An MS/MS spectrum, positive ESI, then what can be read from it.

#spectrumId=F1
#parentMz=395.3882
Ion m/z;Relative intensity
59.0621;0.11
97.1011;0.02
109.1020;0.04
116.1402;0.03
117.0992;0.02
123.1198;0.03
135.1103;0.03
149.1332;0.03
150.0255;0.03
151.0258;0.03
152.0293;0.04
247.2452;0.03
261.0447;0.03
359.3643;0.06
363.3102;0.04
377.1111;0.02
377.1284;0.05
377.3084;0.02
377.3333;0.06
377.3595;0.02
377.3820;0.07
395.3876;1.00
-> Tentative composition C26H51O2+. Eluted at 225 s.

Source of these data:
Organism: Homo sapiens
This injection: neuropathy: present; clinical group: diabetic; method: reversed-phase LC-MS positive mode QTOF; material: plasma
Data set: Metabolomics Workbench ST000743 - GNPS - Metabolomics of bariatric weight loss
